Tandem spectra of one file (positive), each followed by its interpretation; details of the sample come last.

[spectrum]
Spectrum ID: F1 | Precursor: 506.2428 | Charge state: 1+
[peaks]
57.070 0.096 = C4H9+
105.070 0.110 = C8H9+
117.010 0.036
147.021 0.266 = C5H8O3P+
165.031 0.255 = C5H10O4P+
175.017 0.033
251.047 0.059 = C12H12O4P+
307.110 0.108
321.029 0.587 = C11H15O7P2+
363.172 0.228 = C20H28O4P+
377.046 0.050
377.092 1.000 = C15H23O7P2+
378.095 0.033
419.235 0.063
433.153 0.232 = C19H31O7P2+ loss of C4H11N
489.217 0.038
ID: Likely formula C23H38O7P2 ([M+NH4]+, ion C23H42NO7P2+). This scan alone may not settle the call. (p = 0.74). Elutes at 464 s.
Possible structures for C23H38O7P2 [M+NH4]+ (probability): CC(C)(C)c1cc(C(C)(C)C)c(OP2OCC3(CO2)COP(=O)(O)OC3)c(C(C)(C)C)c1 (in silico) (0.13); something else (0.87)

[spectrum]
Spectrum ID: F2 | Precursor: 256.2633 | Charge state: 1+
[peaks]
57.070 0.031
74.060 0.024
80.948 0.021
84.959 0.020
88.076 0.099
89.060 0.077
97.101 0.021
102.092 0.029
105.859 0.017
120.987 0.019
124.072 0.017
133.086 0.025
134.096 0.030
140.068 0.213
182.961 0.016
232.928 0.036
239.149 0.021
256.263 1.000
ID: Tentative composition C16H34NO+. Elutes at 457 s.

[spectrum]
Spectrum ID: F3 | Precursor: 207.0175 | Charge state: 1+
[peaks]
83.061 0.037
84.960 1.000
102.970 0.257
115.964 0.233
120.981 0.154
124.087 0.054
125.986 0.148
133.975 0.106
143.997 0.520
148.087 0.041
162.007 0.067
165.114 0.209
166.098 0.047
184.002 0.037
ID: Reads as inorganic or metal-containing ion. (p = 0.80). Elutes at 454 s.

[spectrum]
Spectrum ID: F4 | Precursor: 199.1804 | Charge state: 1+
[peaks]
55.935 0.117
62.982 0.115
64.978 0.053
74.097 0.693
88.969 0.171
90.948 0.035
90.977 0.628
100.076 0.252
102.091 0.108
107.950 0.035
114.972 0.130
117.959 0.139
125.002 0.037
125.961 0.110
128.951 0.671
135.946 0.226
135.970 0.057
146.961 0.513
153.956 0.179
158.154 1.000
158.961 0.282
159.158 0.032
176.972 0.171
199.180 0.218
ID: Tentative composition C11H23N2O+. Some main peaks are unassigned, so the spectrum may be mixed. Elutes at 460 s.

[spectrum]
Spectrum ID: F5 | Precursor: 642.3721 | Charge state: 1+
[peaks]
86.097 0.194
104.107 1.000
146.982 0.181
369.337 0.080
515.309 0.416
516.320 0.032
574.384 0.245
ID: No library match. Formula: undetermined. Fragments with one fitting formula: 104.107 C5H14NO+, 86.097 C5H12N+. Commonly read as 104.107 (choline), 86.097 (leucine or isoleucine immonium), though other structures fit. Elutes at 455 s.

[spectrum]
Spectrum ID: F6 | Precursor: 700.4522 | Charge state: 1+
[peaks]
86.097 0.292 = C5H12N+
95.086 0.043 = C7H11+
146.982 0.228 = C2H5NaO4P+
184.074 1.000
373.213 0.045
517.387 0.281 = C30H54NaO5+
518.390 0.061
641.377 0.109 = C32H59NaO9P+ loss of C3H9N
700.455 0.039 = C35H68NNaO9P+ precursor
ID: The ion is C35H68NNaO9P+. This scan alone may not settle the call. (p = 0.93). Elutes at 466 s.

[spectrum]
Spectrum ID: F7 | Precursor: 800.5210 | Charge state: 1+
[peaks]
86.097 0.181 = C5H12N+
125.000 0.056
146.982 0.128 = C2H5NaO4P+
184.073 1.000
185.077 0.050
ID: Tentative composition C44H76NNaO8P+. (p = 0.81). Elutes at 463 s.

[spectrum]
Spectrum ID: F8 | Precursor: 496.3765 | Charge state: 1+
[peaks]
57.034 0.062 = C3H5O+
57.070 0.238 = C4H9+
60.081 0.039
62.060 0.801 = C2H8NO+
71.082 0.033
71.086 0.237 = C5H11+
75.044 0.406 = C3H7O2+
85.101 0.133 = C6H13+
86.097 0.054 = C5H12N+
98.984 0.180 = H4O4P+
104.062 0.043
104.107 0.735 = C5H14NO+
114.906 0.033
155.011 0.056 = C3H8O5P+
171.203 0.035
173.021 0.078 = C3H10O6P+
184.073 1.000 = C5H15NO4P+
453.332 0.166
490.394 0.045
ID: Tentatively the lipid LPE O-20:0 (C25H54NO6P, [M+H]+). (p = 0.60). Elutes at 461 s.

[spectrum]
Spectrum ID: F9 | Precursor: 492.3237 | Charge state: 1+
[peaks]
57.070 0.109 = C4H9+
90.977 0.044
220.935 0.040
251.047 0.463 = C12H12O4P+
288.921 0.050
307.109 0.603 = C16H20O4P+
308.112 0.054
363.172 1.000 = C20H28O4P+
364.176 0.110
419.235 0.427 = C24H36O4P+ loss of C4H11N
420.238 0.056
475.296 0.133 = C28H44O4P+ loss of NH3
476.299 0.039
ID: Tentatively bis(2,4-ditert-butylphenyl) hydrogen phosphate, CC(C)(C)c1ccc(OP(=O)(O)Oc2ccc(C(C)(C)C)cc2C(C)(C)C)c(C(C)(C)C)c1 (C28H43O4P, [M+NH4]+). Likely class: Organic phosphoric acids and derivatives. (p = 0.64). Elutes at 463 s.
Possible structures for C28H43O4P [M+NH4]+ (probability): bis(2,4-ditert-butylphenyl) hydrogen phosphate, CC(C)(C)c1ccc(OP(=O)(O)Oc2ccc(C(C)(C)C)cc2C(C)(C)C)c(C(C)(C)C)c1 (0.64); bis(2,6-ditert-butylphenyl) hydrogen phosphate, CC(C)(C)c1cccc(C(C)(C)C)c1OP(=O)(O)Oc1c(C(C)(C)C)cccc1C(C)(C)C (0.04); bis(3,5-ditert-butylphenyl) hydrogen phosphate, CC(C)(C)c1cc(OP(=O)(O)Oc2cc(C(C)(C)C)cc(C(C)(C)C)c2)cc(C(C)(C)C)c1 (0.03); something else (0.29)

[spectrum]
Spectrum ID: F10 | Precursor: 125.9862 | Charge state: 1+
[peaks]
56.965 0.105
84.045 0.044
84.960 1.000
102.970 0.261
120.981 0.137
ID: Probably not a sample metabolite as such: calcium adduct ion, CaC3H4NO2+. (p = 0.65). Elutes at 458 s.

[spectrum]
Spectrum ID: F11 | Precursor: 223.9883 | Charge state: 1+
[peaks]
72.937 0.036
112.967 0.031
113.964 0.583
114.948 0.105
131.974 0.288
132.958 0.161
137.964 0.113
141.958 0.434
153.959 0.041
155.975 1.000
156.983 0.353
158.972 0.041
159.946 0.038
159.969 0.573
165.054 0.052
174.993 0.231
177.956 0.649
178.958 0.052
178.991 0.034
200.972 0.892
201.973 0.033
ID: Reads as inorganic or metal-containing ion. (p = 0.80). Elutes at 456 s.

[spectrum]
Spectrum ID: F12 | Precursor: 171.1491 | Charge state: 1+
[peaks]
62.982 0.031
72.045 0.535 = C3H6NO+ loss of C6H13N
83.086 0.158 = C6H11+ loss of C3H8N2O
88.953 0.479
89.071 0.893 = C3H9N2O+ loss of C6H10
106.963 0.116
124.974 0.067
130.061 0.141
130.967 0.065
148.977 0.141
171.149 1.000 = C9H19N2O+ precursor
ID: Tentatively 3-Cyclohexyl-1,1-dimethylurea, CN(C)C(=O)NC1CCCCC1 (C9H18N2O, [M+H]+). (p = 0.54). Elutes at 458 s.
Possible structures for C9H18N2O [M+H]+ (probability): 3-Cyclohexyl-1,1-dimethylurea, CN(C)C(=O)NC1CCCCC1 (0.54); something else (0.46)

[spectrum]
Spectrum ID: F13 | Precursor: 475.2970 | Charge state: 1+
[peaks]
57.070 0.191 = C4H9+
135.003 0.095
251.047 0.922 = C12H12O4P+
252.051 0.037
307.109 0.727 = C16H20O4P+
308.114 0.034
363.172 1.000 = C20H28O4P+
364.176 0.092
419.235 0.130 = C24H36O4P+ loss of C4H8
ID: Tentatively bis(2,4-ditert-butylphenyl) hydrogen phosphate, CC(C)(C)c1ccc(OP(=O)(O)Oc2ccc(C(C)(C)C)cc2C(C)(C)C)c(C(C)(C)C)c1 (C28H43O4P, [M+H]+). Likely class: Organic phosphoric acids and derivatives. (p = 0.58). Elutes at 462 s.
Possible structures for C28H43O4P [M+H]+ (probability): bis(2,4-ditert-butylphenyl) hydrogen phosphate, CC(C)(C)c1ccc(OP(=O)(O)Oc2ccc(C(C)(C)C)cc2C(C)(C)C)c(C(C)(C)C)c1 (0.58); something else (0.42)

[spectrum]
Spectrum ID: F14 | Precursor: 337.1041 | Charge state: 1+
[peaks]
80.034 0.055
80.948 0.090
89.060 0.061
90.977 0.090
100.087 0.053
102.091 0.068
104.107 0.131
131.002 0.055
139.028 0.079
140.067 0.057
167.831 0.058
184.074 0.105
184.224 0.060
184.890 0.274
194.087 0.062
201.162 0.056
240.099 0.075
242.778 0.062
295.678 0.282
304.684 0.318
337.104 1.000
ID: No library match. Formula: undetermined. Fragments with one fitting formula: 104.107 C5H14NO+, 89.060 C4H9O2+. Commonly read as 104.107 (choline), 89.060 (polyethylene glycol unit), though other structures fit. Elutes at 455 s.

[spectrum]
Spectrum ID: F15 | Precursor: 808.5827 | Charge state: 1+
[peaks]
57.070 0.059 = C4H9+
67.055 0.066 = C5H7+
69.070 0.032
71.073 0.036
71.086 0.050 = C5H11+
81.070 0.099 = C6H9+
83.086 0.031
85.101 0.033
86.097 0.460 = C5H12N+
95.086 0.095 = C7H11+
109.101 0.045 = C8H13+
146.982 1.000 = C2H5NaO4P+
603.535 0.047 = C39H71O4+
625.517 0.156
626.519 0.036
749.509 0.055 = C41H75NaO8P+ loss of C3H9N
808.584 0.042 = C44H84NNaO8P+ precursor
ID: Likely formula C44H84NO8P ([M+Na]+, ion C44H84NNaO8P+). Likely class: Glycerophospholipids. (p = 0.73). Elutes at 463 s.

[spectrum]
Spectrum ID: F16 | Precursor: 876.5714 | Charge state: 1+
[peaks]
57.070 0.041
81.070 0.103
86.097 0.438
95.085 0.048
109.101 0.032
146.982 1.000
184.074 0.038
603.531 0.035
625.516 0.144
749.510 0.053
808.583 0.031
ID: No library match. Formula: undetermined. Fragments with one fitting formula: 86.097 C5H12N+, 81.070 C6H9+. Elutes at 457 s.

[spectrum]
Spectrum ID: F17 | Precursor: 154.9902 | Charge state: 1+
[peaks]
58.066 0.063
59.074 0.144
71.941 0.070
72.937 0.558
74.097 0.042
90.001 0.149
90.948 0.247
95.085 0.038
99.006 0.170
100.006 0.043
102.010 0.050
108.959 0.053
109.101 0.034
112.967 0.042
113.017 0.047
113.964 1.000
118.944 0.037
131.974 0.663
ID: Reads as inorganic or metal-containing ion. (p = 0.80). Elutes at 457 s.

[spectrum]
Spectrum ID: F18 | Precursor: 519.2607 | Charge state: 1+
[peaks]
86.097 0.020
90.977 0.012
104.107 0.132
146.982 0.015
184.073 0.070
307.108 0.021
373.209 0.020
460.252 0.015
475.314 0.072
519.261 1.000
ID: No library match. Formula: undetermined. Fragments with one fitting formula: 104.107 C5H14NO+, 86.097 C5H12N+. Commonly read as 104.107 (choline), though other structures fit. Elutes at 463 s.

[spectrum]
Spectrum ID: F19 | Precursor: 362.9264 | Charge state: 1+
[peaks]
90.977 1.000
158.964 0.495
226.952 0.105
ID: Probably not a sample metabolite as such: salt cluster ion, C5H5O10Na6+. (p = 0.94). Elutes at 459 s.
